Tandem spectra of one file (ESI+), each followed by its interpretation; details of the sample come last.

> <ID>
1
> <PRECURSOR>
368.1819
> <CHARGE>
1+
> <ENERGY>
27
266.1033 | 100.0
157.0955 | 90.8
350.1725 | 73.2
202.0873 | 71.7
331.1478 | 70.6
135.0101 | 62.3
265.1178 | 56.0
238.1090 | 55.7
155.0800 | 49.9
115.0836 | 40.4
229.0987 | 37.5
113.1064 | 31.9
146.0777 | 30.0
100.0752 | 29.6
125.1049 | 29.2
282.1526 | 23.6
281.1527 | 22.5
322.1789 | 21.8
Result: Candidate ion formulas, none certain: C14H30N3O6S+ (56% of fragment height). By mass alone: 157.0955 C7H13N2O2+, 155.0800 C7H11N2O2+, 113.1064 C6H13N2+, 100.0752 C5H10NO+. Eluted at 645 s.

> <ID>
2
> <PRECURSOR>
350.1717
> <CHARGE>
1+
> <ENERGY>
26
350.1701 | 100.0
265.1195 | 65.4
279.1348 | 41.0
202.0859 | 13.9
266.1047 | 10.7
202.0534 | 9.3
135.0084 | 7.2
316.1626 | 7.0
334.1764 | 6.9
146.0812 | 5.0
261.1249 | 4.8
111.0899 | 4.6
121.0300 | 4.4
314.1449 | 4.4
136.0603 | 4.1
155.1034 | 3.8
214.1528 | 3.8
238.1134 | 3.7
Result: Likely iron adduct ion: FeC15H34O5+. Eluted at 648 s.

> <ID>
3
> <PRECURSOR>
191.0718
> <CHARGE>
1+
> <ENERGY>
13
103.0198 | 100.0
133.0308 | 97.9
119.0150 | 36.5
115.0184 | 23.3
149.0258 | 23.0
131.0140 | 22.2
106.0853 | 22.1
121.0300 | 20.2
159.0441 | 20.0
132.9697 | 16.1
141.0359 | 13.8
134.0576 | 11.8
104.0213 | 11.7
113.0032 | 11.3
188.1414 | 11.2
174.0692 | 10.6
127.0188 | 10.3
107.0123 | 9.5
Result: Losses from the precursor: C3H6 to 149.0258. Eluted at 641 s.

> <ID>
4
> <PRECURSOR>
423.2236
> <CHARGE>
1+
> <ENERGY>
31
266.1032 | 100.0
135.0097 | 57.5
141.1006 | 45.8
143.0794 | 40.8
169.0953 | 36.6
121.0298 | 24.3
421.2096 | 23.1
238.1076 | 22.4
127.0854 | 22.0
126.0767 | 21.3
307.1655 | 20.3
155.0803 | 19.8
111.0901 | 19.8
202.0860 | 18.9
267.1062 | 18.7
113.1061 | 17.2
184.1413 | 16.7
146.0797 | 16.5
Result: By mass alone: 169.0953 C8H13N2O2+, 155.0803 C7H11N2O2+, 146.0797 C6H12NO3+, 141.1006 C7H13N2O+, 127.0854 C6H11N2O+, 113.1061 C6H13N2+, 111.0901 C6H11N2+. Eluted at 652 s.

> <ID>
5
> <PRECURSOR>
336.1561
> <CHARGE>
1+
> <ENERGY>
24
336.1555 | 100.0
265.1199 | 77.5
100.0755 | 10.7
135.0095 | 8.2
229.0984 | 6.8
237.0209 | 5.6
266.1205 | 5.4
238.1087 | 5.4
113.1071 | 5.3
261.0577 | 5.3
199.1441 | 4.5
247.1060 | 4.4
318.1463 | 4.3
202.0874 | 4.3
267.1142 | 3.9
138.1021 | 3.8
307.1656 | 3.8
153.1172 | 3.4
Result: Candidate ion formulas, none certain: C21H22NO3+ (34% of fragment height). Under C21H22NO3+: main product ions: 318.1463 C21H20NO2+, 265.1199 C18H17O2+, 229.0984 C18H13+, 100.0755 C5H10NO+. Eluted at 644 s.

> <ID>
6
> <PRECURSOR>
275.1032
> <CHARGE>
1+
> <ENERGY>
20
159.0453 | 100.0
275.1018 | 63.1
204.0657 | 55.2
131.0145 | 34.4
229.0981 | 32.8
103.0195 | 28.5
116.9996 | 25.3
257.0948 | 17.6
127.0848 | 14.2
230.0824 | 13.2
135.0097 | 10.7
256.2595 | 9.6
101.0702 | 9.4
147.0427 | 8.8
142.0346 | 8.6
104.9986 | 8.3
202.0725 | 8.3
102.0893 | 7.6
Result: Losses from the precursor: CH3NO to 230.0824, CH2O2 to 229.0981. By mass alone: 101.0702 C4H9N2O+. Eluted at 640 s.

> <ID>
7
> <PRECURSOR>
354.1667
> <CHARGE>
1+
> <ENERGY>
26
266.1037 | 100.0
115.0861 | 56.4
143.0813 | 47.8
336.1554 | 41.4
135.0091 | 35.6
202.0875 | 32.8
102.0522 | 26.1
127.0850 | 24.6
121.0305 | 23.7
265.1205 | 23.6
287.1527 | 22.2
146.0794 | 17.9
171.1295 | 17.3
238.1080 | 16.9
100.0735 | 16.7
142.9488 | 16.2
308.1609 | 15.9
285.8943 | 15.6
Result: Losses from the precursor: H2O to 336.1554, CH2O2 to 308.1609. By mass alone: 146.0794 C6H12NO3+, 115.0861 C5H11N2O+. Eluted at 637 s.

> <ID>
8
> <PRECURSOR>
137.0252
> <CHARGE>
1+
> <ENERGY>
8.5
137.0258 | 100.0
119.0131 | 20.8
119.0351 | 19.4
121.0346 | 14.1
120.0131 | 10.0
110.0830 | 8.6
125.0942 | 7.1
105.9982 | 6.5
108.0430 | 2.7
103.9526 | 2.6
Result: Best ion formula, uncertain: C4H9O3S+. A better scan would help confirm this. Eluted at 640 s.

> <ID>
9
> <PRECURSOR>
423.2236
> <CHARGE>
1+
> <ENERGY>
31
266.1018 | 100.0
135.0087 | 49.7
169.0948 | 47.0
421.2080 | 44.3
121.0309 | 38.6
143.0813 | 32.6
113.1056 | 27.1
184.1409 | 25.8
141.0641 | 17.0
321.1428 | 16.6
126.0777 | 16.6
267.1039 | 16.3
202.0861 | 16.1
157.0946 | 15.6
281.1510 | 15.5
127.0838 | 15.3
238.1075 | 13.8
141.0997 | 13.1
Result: By mass alone: 141.0641 C6H9N2O2+. Eluted at 640 s.

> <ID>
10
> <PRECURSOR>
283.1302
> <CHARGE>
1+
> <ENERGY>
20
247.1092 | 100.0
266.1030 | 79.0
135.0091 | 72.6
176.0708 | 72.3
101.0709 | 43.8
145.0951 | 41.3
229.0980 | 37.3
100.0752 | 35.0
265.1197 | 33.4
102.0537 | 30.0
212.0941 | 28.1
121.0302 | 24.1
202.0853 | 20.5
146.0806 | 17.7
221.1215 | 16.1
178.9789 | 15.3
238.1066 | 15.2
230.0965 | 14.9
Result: Ion C10H23N2O5S+, likely [M+H]+ of C10H22N2O5S; structure open. Eluted at 644 s.
Annotated peaks: 100.0752 = C5H10NO+ (loss of C5H13NO4S); 101.0709 = C4H9N2O+ (loss of C6H14O4S); 102.0537 = C4H8NO2+ (loss of C6H15NO3S); 121.0302 = C4H9O2S+ (loss of C6H14N2O3); 135.0091 = C4H7O3S+ (loss of C6H16N2O2); 145.0951 = C6H13N2O2+ (loss of C4H10O3S); 146.0806 = C6H12NO3+ (loss of C4H11NO2S); 212.0941 = C7H18NO4S+ (loss of C3H5NO); 229.0980 = C10H17N2O2S+ (loss of 3 H2O); 247.1092 = C10H19N2O3S+ (loss of 2 H2O); 265.1197 = C10H21N2O4S+ (loss of H2O); 266.1030 = C10H20NO5S+ (loss of NH3)

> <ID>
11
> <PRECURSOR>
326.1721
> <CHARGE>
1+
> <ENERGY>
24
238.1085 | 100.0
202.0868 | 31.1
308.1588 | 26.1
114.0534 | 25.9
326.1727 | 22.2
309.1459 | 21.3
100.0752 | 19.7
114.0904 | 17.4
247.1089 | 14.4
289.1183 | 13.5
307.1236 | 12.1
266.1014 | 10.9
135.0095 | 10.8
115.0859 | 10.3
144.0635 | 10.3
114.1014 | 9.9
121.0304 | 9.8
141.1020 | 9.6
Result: Losses from the precursor: NH3 to 309.1459. By mass alone: 115.0859 C5H11N2O+, 114.1014 C5H12N3+, 114.0904 C6H12NO+, 114.0534 C5H8NO2+, 100.0752 C5H10NO+. Eluted at 652 s.

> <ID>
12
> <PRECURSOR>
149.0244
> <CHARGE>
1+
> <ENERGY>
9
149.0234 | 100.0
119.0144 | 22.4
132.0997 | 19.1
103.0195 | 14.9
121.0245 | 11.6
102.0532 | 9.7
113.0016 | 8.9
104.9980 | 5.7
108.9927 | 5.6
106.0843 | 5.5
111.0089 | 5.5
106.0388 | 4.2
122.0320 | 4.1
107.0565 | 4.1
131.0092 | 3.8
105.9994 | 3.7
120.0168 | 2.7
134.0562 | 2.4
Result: Losses from the precursor: CH2O to 119.0144, CH2O2 to 103.0195. Eluted at 634 s.

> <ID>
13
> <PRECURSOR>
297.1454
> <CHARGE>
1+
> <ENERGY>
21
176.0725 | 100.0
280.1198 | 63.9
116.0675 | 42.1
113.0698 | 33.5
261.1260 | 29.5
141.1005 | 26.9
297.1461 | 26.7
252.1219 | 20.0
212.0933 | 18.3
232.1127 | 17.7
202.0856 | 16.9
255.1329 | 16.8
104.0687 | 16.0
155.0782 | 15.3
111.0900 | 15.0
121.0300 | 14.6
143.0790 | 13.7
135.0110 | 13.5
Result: By mass alone: 113.0698 C5H9N2O+. Eluted at 648 s.

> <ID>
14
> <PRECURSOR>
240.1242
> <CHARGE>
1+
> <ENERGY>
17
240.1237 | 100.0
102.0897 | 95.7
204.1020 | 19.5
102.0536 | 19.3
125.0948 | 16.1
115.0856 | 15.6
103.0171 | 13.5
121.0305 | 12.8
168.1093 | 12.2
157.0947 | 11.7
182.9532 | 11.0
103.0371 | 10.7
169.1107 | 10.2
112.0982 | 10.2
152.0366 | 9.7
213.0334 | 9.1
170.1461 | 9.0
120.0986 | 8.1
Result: Losses from the precursor: 2 H2O to 204.1020. Eluted at 645 s.

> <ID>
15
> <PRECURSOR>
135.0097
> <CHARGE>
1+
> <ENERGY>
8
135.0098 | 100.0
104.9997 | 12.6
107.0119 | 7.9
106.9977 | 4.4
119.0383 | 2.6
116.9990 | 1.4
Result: Best ion formula, uncertain: C4H7O3S+. Possibly formed in the source. Eluted at 644 s.

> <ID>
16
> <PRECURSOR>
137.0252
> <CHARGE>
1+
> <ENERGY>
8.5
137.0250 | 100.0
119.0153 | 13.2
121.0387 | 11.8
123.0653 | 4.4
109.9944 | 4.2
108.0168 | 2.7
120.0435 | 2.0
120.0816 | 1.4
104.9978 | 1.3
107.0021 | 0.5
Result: Losses from the precursor: H2O to 119.0153. Eluted at 652 s.

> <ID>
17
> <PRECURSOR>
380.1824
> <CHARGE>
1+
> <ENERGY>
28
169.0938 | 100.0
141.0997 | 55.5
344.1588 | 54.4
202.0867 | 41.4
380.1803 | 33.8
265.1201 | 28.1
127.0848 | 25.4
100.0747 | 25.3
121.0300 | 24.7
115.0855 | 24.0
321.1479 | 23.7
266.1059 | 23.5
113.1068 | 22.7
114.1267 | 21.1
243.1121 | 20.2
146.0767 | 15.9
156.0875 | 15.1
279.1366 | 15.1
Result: By mass alone: 115.0855 C5H11N2O+, 114.1267 C7H16N+, 113.1068 C6H13N2+, 100.0747 C5H10NO+. Eluted at 634 s.

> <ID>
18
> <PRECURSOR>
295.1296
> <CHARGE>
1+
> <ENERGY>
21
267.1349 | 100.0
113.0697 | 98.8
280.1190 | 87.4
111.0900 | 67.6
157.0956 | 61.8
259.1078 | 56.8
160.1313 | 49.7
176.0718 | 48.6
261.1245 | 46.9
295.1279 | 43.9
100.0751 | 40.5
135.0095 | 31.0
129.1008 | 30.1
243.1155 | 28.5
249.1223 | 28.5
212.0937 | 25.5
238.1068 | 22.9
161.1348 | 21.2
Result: Candidate ion formulas, none certain: C11H23N2O5S+ (72% of fragment height). The first would be C11H22N2O5S as [M+H]+. Under C11H23N2O5S+: fragment formulas: 267.1349 C10H23N2O4S+, 259.1078 C11H19N2O3S+, 212.0937 C7H18NO4S+, 176.0718 C7H14NO2S+, 160.1313 C8H18NO2+, 157.0956 C7H13N2O2+, 135.0095 C4H7O3S+, 129.1008 C6H13N2O+, 113.0697 C5H9N2O+, 111.0900 C6H11N2+, 100.0751 C5H10NO+. Losses from the precursor: CO to 267.1349, 2 H2O to 259.1078. Eluted at 652 s.

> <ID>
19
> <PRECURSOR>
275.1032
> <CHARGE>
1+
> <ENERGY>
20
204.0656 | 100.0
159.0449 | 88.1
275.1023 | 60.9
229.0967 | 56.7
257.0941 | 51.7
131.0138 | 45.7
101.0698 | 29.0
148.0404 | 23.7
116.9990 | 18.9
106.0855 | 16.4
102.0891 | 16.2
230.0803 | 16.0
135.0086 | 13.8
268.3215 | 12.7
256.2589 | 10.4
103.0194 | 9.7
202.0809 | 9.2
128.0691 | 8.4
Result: Losses from the precursor: CH2O2 to 229.0967. By mass alone: 128.0691 C6H10NO2+, 106.0855 C4H12NO2+, 101.0698 C4H9N2O+. Eluted at 651 s.

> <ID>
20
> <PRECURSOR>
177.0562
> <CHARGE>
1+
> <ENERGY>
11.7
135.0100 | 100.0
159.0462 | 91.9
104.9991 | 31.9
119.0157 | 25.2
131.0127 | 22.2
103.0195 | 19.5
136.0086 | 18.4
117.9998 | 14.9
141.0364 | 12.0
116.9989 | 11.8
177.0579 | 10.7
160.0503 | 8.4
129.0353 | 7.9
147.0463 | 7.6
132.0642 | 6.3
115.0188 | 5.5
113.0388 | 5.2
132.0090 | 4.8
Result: Likely aluminium adduct ion: AlC5H12NO4+. Eluted at 644 s.

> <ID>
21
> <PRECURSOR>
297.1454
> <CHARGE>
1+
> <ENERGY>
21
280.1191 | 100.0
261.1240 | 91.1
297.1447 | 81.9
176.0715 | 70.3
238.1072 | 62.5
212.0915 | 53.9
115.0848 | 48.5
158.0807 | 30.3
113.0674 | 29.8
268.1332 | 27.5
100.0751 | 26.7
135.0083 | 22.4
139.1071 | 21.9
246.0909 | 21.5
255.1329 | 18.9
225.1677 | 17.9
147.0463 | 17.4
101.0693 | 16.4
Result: Losses from the precursor: NH3 to 280.1191, 2 H2O to 261.1240. By mass alone: 100.0751 C5H10NO+. Eluted at 636 s.

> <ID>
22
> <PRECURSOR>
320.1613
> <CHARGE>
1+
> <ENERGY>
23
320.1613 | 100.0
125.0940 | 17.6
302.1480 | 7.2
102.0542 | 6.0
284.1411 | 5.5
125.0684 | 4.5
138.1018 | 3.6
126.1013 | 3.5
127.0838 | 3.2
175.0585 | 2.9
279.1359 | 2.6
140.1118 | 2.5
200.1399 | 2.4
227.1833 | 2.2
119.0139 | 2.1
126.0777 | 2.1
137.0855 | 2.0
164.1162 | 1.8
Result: Losses from the precursor: 2 H2O to 284.1411. By mass alone: 164.1162 C9H14N3+, 126.1013 C6H12N3+, 102.0542 C4H8NO2+. Eluted at 637 s.

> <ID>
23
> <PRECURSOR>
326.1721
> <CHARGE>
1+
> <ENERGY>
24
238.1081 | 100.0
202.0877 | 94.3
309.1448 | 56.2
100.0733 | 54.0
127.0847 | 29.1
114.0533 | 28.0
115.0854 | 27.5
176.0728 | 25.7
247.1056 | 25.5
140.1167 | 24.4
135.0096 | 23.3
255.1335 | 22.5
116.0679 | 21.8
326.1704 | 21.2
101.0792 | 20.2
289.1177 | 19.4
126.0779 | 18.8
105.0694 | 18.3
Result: Candidate ion formulas, none certain: C12H28N3O5S+ (55% of fragment height). Losses from the precursor: NH3 to 309.1448. By mass alone: 140.1167 C7H14N3+, 115.0854 C5H11N2O+, 105.0694 C8H9+. Eluted at 638 s.

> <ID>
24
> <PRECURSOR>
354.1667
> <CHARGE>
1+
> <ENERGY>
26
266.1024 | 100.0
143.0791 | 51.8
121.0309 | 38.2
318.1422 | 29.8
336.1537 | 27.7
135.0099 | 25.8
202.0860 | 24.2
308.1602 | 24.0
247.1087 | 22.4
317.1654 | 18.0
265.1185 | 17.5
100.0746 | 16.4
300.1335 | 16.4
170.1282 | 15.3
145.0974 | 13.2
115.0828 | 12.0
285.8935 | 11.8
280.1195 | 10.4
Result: Losses from the precursor: CH2O2 to 308.1602. By mass alone: 100.0746 C5H10NO+. Eluted at 648 s.

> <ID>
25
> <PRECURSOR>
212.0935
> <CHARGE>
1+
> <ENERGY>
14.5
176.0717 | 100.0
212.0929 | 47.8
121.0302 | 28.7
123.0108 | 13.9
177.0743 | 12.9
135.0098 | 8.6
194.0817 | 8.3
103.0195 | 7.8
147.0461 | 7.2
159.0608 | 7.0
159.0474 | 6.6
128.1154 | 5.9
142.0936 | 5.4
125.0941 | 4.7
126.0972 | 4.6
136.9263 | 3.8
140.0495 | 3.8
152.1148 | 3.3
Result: Candidate ion formulas, none certain: C7H18NO4S+ (35% of fragment height). The first would be C7H17NO4S as [M+H]+. Under C7H18NO4S+: peaks explained: 176.0717 C7H14NO2S+, 147.0461 C6H11O2S+, 135.0098 C4H7O3S+, 123.0108 C3H7O3S+, 121.0302 C4H9O2S+, 103.0195 C4H7OS+. Losses from the precursor: 2 H2O to 176.0717, C3H9NO2 to 121.0302. Eluted at 644 s.

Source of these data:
Organism: Homo sapiens
MS platform: Agilent 6550 QTOF
Method: HILIC positive mode
Material: follicular fluid
Sample: fertility status: Control; sample source: Follicular fluid
Title: Dysregulated Follicular Fluid Metabolism in Women with Unexplained Infertility
Accession: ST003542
